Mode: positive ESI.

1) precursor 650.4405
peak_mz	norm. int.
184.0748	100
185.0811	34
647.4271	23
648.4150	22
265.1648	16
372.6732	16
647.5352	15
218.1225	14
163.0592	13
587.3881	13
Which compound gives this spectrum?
A weak lead: PC 25:1;O, C33H64NO9P, [M+H]+. A better scan would help confirm this. It comes off at 7.6 min.

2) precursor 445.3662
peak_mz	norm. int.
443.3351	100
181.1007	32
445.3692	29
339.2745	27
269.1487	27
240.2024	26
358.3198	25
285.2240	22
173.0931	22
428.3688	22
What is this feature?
Ion formula probably C29H49O3+. A better scan would help confirm this. It comes off at 7.8 min.

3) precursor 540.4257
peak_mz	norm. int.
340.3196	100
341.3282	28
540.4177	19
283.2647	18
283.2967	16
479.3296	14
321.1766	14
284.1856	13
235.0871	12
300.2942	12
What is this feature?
Ion formula probably C31H58NO6+. It comes off at 7.6 min.

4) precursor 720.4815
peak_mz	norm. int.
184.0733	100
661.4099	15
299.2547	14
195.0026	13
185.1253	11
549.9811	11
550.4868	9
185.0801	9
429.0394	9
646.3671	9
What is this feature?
Neutral losses: C3H9N to 661.4099. Likely the lipid PS 31:1 (C37H70NO10P, [M+H]+). It comes off at 7.6 min.

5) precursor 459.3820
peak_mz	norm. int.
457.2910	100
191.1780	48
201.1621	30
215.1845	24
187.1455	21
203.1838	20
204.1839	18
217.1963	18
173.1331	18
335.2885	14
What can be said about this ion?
Ion formula probably C30H51O3+. Some main peaks are unassigned, so the spectrum may be mixed. It comes off at 7.7 min.

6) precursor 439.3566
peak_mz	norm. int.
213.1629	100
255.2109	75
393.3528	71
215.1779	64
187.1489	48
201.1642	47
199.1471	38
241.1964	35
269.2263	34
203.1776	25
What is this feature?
Ion formula C30H47O2+; adduct and structure open. Class: Prenol lipids. A better scan would help confirm this. It comes off at 7.8 min.

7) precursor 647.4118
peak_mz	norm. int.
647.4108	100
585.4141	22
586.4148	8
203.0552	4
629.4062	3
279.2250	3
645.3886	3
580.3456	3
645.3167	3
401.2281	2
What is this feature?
Ion formula probably C35H60NaO9+. It comes off at 7.7 min.

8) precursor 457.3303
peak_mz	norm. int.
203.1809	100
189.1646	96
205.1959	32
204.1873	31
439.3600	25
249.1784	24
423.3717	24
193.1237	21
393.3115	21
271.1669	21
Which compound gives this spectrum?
Ion formula probably C29H45O4+. It comes off at 7.8 min.

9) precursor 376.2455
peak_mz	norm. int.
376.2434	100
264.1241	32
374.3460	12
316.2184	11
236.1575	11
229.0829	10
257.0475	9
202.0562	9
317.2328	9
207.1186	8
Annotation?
Ion formula probably C20H35NNaO4+. A better scan would help confirm this. It comes off at 7.5 min.

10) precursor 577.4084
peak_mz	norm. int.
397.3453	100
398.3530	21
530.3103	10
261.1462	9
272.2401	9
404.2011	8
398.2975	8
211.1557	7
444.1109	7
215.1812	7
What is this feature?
Neutral losses: C6H12O6 to 397.3453. Ion formula probably C34H57O7+. Class: Steroids and steroid derivatives. It comes off at 7.8 min.
Possible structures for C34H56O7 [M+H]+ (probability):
CC1CCC2(CC3CC4C5CCC6CC(OC7OC(CO)C(O)C(O)C7O)CCC6(C)C5CCC4(C)C3C2C)OC1, p=10%
CC(C)C(C)CCC(C)C1CCC2C3CC=C4CC(OC5OC(CO)C(O)C(O)C5O)CCC4(C)C3C(=O)CC12C, p=8%
none of these, p=82%

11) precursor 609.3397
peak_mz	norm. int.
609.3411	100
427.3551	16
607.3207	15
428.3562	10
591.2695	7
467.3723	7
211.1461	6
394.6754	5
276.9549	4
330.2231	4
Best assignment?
Ion formula probably C34H50NaO8+. This ion alone may not settle the call. It comes off at 7.5 min.

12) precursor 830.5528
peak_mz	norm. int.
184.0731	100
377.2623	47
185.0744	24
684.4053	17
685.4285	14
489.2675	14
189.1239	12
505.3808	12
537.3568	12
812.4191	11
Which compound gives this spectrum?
Fragment formulas: 505.3808 C31H54O3P+, 184.0731 C5H15NO4P+. Ion formula probably C44H81NO11P+. It comes off at 7.7 min.

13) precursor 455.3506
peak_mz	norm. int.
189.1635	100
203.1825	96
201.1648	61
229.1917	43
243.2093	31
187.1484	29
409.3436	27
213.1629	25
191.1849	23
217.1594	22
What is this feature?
Peaks explained: 217.1594 C15H21O+, 213.1629 C16H21+, 189.1635 C14H21+, 187.1484 C14H19+. C30H47O3+; most likely C30H46O3 as [M+H]+. No structure assigned. Some main peaks are unassigned, so the spectrum may be mixed. It comes off at 7.6 min.

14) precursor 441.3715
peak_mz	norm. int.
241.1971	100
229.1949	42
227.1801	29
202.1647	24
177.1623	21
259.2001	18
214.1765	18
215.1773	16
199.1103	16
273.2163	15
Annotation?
Assigned ions: 229.1949 C17H25+, 227.1801 C17H23+. Ion formula C30H49O2+; adduct and structure open. Some main peaks are unassigned, so the spectrum may be mixed. It comes off at 7.8 min.

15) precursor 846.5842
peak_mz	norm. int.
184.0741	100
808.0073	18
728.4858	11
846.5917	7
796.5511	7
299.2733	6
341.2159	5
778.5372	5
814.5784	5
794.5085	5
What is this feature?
Ion formula probably C45H85NO11P+. It comes off at 7.8 min.

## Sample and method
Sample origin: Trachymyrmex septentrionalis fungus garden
Acquired on: maXis
This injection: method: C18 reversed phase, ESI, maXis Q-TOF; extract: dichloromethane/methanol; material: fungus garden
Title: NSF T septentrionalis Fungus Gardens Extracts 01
